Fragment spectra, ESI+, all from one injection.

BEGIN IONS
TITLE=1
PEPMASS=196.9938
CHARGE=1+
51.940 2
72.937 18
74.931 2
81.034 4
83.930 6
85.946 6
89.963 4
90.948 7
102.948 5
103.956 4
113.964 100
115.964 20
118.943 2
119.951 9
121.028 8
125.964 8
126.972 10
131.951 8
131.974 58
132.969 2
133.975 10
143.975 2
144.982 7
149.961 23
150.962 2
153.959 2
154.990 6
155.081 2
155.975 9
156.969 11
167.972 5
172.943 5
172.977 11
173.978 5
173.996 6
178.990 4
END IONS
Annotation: Likely inorganic or metal-containing ion. Confidence 0.80. tR 7.5 min.

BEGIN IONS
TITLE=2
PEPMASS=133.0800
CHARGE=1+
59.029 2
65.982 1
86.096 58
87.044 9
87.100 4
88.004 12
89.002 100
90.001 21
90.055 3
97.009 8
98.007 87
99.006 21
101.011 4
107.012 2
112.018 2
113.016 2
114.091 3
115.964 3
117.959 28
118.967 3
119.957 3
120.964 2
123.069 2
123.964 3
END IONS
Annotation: Fragments with one fitting formula: 86.096 C5H12N+. Often a marker: 86.096 (leucine or isoleucine immonium); isomers are possible. No formula scored well. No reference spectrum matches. tR 9.5 min.

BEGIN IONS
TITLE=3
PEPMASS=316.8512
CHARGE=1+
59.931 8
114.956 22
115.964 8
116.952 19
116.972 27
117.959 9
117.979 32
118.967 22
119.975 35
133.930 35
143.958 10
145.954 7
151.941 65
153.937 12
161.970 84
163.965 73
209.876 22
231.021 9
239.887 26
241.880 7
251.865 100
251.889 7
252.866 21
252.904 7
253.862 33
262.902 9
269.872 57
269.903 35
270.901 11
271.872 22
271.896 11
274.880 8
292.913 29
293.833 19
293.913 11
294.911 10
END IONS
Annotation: Likely inorganic or metal-containing ion. Confidence 0.65. tR 11.9 min.

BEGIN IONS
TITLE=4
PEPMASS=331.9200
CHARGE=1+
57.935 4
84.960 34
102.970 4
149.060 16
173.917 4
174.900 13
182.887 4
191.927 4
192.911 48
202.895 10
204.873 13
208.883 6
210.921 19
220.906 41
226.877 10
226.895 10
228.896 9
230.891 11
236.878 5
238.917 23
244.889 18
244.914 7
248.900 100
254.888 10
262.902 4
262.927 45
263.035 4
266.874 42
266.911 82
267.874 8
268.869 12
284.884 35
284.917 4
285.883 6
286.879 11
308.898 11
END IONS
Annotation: Likely inorganic or metal-containing ion. Confidence 0.65. tR 12.2 min.

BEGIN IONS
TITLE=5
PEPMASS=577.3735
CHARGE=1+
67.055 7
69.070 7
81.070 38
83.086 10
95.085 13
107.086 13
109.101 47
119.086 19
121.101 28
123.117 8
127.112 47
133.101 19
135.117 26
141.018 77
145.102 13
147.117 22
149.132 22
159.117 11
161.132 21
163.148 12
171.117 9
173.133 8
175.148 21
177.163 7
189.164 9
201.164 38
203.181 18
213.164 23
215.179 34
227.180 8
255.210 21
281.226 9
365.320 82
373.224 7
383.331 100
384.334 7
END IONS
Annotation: Best ion formula, uncertain: C33H53O8+. Likely class: Steroids and steroid derivatives. Confidence 0.74. tR 5.2 min.
Peak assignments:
  67.055 C5H7+
  69.070 C5H9+
  81.070 C6H9+
  83.086 C6H11+
  95.085 C7H11+
  107.086 C8H11+
  109.101 C8H13+
  119.086 C9H11+
  121.101 C9H13+
  123.117 C9H15+
  127.112 C8H15O+
  133.101 C10H13+
  135.117 C10H15+
  141.018 C6H5O4+
  145.102 C11H13+
  147.117 C11H15+
  149.132 C11H17+
  159.117 C12H15+
  161.132 C12H17+
  163.148 C12H19+
  171.117 C13H15+
  173.133 C13H17+
  175.148 C13H19+
  177.163 C13H21+
  189.164 C14H21+
  201.164 C15H21+
  213.164 C16H21+
  215.179 C16H23+
  227.180 C17H23+
  255.210 C19H27+
  281.226 C21H29+
  365.320 C27H41+
  383.331 C27H43O+

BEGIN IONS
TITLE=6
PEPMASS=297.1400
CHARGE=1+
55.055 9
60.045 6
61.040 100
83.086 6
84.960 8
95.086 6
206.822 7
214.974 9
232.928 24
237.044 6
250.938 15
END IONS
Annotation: Fragments with one fitting formula: 95.086 C7H11+, 83.086 C6H11+, 60.045 C2H6NO+, 55.055 C4H7+. No formula scored well. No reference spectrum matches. tR 6.0 min.

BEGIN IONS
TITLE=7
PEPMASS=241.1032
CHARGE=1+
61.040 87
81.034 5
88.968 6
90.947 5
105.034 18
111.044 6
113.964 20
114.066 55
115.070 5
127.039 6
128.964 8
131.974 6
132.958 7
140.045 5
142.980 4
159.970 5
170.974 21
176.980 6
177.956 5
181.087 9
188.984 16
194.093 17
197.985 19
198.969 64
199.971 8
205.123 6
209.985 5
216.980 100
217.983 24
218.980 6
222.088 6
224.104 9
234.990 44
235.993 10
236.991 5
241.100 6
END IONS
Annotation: Precursor loses C6H12O6 to 61.040. Fragments with one fitting formula: 140.045 C5H6N3O2+, 114.066 C4H8N3O+. No formula scored well. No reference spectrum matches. tR 12.5 min.

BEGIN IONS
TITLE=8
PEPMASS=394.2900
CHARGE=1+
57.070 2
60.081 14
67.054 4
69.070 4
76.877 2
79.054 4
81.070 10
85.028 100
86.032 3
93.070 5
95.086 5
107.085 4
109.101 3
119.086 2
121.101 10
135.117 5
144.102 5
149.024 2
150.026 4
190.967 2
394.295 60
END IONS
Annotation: Fragments with one fitting formula: 135.117 C10H15+, 121.101 C9H13+, 93.070 C7H9+, 85.028 C4H5O2+, 81.070 C6H9+, 60.081 C3H10N+. Often a marker: 85.028 (the acylcarnitine marker); isomers are possible. Ranked ion formulas (unconfirmed): C20H45NO2PS+ (score 0.32, explains 88%). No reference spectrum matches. tR 5.6 min.

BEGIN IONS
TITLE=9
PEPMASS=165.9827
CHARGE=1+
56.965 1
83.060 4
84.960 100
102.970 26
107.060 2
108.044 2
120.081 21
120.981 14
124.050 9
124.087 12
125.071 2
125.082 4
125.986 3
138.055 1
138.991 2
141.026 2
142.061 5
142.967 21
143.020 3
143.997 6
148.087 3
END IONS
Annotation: Likely inorganic or metal-containing ion. A better scan would help confirm this. Confidence 0.78. tR 5.9 min.

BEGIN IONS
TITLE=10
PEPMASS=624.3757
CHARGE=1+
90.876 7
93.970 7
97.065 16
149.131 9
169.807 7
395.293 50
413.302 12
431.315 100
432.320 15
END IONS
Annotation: Likely formula C33H50O10 ([M+NH4]+, ion C33H54NO10+). Likely class: Steroids and steroid derivatives. Confidence 0.71. tR 5.3 min.
Peak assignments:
  97.065 C6H9O+
  149.131 C11H17+
  395.293 C27H39O2+
  431.315 C27H43O4+

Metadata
Organism or sample type: Homo sapiens
Acquired on: Q Exactive
Preparation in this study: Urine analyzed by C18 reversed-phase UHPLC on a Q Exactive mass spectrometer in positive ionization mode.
Run details: method: C18 RP-UHPLC positive mode, Q Exactive; material: urine; clinical group: type 1 diabetes
Study: SEED Grants - - Urine
Accession: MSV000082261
